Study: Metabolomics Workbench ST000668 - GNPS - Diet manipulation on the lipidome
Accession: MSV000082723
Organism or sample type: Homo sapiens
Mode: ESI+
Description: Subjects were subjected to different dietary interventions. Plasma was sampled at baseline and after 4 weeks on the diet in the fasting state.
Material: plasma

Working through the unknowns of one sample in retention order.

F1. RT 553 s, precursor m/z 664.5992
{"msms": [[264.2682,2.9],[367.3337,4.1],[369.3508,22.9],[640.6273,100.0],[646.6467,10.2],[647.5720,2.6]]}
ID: Composition C45H78NO2+; not identified further. Much of the strong signal is not assigned to this ion.

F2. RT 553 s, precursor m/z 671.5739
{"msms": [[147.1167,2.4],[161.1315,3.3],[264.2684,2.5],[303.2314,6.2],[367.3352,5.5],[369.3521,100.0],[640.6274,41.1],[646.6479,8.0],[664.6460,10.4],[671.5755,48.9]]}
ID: Likely the lipid CE 20:5 (C47H74O2, [M+H]+).

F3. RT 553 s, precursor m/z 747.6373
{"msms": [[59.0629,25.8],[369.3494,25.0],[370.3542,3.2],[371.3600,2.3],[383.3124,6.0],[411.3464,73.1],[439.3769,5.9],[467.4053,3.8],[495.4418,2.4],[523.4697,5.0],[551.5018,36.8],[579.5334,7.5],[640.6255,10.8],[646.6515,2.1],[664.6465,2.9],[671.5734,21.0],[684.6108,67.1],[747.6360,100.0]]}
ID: Ion formula probably C49H83N2O3+. Another ion of the same compound would help confirm this.

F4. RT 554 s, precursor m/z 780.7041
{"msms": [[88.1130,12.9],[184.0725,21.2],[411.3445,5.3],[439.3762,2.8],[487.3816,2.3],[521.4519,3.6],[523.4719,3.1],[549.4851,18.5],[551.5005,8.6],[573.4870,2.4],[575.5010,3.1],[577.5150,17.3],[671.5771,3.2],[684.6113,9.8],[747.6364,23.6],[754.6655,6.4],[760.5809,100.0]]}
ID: Fragment formulas: 684.6113 C41H82NO6+, 577.5150 C37H69O4+, 551.5005 C35H67O4+, 549.4851 C35H65O4+. Ion formula probably C48H94NO6+. Much of the strong signal is not assigned to this ion.

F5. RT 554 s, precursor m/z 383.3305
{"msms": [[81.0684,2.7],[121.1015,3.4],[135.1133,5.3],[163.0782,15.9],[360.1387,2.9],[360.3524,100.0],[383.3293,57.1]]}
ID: Composition C27H43O+; not identified further. This scan alone may not settle the call. Much of the strong signal is not assigned to this ion.

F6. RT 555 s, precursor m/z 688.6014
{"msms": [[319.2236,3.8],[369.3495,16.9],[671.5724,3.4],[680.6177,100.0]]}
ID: Composition C47H78NO2+; not identified further. This scan alone may not settle the call.

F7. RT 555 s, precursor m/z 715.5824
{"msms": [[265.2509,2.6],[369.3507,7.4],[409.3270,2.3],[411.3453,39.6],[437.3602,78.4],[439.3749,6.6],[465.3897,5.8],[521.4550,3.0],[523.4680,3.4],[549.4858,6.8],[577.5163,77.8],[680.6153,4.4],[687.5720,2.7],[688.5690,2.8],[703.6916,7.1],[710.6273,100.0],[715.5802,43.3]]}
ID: Ion formula probably C43H80NaO6+.

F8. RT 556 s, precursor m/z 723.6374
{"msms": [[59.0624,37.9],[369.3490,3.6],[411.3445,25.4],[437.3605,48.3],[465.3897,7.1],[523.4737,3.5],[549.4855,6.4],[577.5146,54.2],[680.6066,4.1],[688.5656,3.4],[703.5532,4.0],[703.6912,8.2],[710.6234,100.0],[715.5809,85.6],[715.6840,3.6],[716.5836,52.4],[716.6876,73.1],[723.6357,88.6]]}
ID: Ion formula probably C47H83N2O3+. Another ion of the same compound would help confirm this. Much of the strong signal is not assigned to this ion.

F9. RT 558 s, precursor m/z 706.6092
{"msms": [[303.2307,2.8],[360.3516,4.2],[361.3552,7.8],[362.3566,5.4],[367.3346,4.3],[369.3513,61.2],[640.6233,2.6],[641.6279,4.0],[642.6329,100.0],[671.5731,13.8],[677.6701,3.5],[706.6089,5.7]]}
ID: Fragment formulas: 671.5731 C47H75O2+, 369.3513 C27H45+, 367.3346 C27H43+. Composition C47H80NO3+; not identified further. Much of the strong signal is not assigned to this ion.

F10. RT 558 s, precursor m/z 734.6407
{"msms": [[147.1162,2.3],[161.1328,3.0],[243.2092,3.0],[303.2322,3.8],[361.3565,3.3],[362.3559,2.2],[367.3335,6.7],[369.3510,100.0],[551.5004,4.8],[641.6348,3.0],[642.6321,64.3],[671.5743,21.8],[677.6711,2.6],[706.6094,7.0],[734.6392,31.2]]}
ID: Peaks explained: 706.6094 C47H80NO3+, 671.5743 C47H75O2+, 369.3510 C27H45+. C49H84NO3+; most likely C49H80O3 as [M+NH4]+. No structure assigned. Class: Steroids and steroid derivatives.
Ranked candidates for C49H80O3 [M+NH4]+: CCCCCc1oc(C=CCCCCCCCCC(=O)OC2CCC3(C)C(=CCC4C3CCC3(C)C(C(C)CCCC(C)C)CCC43)C2)c(C)c1C 0.37; something else 0.63

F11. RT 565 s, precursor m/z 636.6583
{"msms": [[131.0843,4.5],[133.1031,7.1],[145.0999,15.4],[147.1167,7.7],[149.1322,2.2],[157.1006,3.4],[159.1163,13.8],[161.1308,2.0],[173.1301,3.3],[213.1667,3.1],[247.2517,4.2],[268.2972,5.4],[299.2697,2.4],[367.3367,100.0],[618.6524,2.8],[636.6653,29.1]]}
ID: Ion formula probably C42H86NO2+. This scan alone may not settle the call. Much of the strong signal is not assigned to this ion.

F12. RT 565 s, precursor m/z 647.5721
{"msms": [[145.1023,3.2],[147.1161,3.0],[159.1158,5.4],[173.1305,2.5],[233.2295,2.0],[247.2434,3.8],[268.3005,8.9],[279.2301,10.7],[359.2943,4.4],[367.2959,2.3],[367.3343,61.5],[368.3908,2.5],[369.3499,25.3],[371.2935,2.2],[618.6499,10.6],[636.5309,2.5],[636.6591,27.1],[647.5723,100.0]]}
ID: Likely the lipid CE 18:3 (C45H74O2, [M+H]+).

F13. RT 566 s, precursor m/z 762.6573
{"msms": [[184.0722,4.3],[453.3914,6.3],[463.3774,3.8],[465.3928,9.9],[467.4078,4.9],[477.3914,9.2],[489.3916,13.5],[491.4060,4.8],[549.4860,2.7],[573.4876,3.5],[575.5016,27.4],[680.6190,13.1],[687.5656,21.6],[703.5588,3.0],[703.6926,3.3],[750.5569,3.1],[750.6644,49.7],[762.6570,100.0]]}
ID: Assigned ions: 575.5016 C37H67O4+, 489.3916 C31H53O4+. Ion formula probably C47H88NO6+. Class: Glycerolipids.

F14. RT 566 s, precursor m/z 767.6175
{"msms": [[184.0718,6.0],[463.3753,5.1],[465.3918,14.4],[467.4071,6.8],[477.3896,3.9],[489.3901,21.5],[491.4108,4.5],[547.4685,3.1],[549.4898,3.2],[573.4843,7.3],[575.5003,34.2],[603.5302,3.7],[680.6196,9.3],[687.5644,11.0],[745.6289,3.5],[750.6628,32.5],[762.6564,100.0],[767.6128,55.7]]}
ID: Ion formula probably C47H84NaO6+.

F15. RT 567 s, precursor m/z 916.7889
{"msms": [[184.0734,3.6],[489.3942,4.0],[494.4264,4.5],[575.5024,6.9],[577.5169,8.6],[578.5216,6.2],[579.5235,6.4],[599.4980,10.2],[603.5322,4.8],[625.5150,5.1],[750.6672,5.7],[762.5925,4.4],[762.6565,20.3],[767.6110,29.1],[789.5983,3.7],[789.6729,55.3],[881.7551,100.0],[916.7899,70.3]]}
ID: Ion formula probably C57H106NO7+. Class: Glycerolipids. This scan alone may not settle the call.

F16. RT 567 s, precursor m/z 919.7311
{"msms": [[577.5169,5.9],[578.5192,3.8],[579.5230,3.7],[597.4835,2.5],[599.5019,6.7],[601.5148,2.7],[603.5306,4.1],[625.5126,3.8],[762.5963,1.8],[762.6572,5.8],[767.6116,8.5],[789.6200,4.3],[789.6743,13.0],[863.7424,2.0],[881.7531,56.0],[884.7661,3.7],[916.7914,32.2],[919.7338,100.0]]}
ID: Composition C57H100NaO7+; not identified further. Another ion of the same compound would help confirm this.

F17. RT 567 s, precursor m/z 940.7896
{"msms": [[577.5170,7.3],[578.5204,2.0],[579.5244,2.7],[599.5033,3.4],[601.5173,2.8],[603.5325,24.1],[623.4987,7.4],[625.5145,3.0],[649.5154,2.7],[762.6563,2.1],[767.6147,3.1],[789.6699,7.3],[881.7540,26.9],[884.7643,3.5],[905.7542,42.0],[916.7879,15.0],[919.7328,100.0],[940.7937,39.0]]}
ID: Ion formula probably C59H106NO7+. This scan alone may not settle the call.

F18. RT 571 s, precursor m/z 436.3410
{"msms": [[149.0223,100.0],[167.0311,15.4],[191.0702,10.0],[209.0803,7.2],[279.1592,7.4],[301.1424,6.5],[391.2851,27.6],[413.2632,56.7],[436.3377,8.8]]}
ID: C26H46NO4+; most likely C26H42O4 as [M+NH4]+. No structure assigned. This scan alone may not settle the call.
Ranked candidates for C26H42O4 [M+NH4]+: Dinonyl phthalate, CCCCCCCCCOC(=O)c1ccccc1C(=O)OCCCCCCCCC 0.10; Octyl decyl phthalate, CCCCCCCCCCOC(=O)c1ccccc1C(=O)OCCCCCCCC 0.05; 1-O-heptyl 2-O-undecyl benzene-1,2-dicarboxylate, CCCCCCCCCCCOC(=O)c1ccccc1C(=O)OCCCCCCC 0.03; bis(2-ethylheptyl) benzene-1,2-dicarboxylate, CCCCCC(CC)COC(=O)c1ccccc1C(=O)OCC(CC)CCCCC 0.03; something else 0.79

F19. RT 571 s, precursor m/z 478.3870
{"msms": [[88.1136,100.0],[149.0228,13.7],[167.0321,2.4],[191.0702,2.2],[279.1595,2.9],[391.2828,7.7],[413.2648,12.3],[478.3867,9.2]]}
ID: Ion formula probably C29H52NO4+. This scan alone may not settle the call. Much of the strong signal is not assigned to this ion.

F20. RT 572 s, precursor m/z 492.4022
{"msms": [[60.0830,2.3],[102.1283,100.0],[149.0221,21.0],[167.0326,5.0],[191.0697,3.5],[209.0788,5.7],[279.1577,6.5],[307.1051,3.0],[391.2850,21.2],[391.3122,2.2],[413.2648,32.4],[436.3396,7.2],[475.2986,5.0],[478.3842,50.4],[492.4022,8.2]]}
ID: Ion formula probably C30H54NO4+. This scan alone may not settle the call.

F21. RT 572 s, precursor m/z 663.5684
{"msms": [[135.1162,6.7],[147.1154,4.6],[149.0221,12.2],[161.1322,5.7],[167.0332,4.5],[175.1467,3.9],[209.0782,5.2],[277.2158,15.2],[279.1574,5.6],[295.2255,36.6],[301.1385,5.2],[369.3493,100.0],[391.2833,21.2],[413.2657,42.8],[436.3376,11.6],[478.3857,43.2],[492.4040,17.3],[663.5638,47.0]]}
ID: C45H75O3+; most likely C45H74O3 as [M+H]+. No structure assigned. Class: Steroids and steroid derivatives.

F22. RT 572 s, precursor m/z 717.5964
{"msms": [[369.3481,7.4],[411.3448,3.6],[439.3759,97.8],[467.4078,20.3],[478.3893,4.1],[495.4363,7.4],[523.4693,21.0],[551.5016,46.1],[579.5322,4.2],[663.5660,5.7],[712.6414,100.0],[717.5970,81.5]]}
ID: Ion formula probably C43H82NaO6+. Class: Glycerolipids.

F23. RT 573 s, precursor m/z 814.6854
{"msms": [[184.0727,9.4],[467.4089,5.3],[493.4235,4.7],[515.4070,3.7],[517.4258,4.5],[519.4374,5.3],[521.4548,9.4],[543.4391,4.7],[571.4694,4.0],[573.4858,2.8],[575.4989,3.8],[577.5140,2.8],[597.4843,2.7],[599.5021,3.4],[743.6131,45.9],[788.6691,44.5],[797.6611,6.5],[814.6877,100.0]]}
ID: Ion formula probably C51H92NO6+.

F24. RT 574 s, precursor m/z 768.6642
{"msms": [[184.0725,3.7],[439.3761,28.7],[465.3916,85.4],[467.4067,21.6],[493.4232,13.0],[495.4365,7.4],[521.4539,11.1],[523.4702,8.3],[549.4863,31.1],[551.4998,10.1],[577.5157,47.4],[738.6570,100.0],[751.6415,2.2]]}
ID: Ion formula probably C53H86NO2+. This scan alone may not settle the call.

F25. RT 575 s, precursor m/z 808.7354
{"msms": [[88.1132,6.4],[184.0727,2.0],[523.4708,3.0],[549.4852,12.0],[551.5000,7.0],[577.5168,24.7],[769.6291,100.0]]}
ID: Assigned ions: 577.5168 C37H69O4+, 551.5000 C35H67O4+, 549.4852 C35H65O4+. Ion formula probably C50H98NO6+.
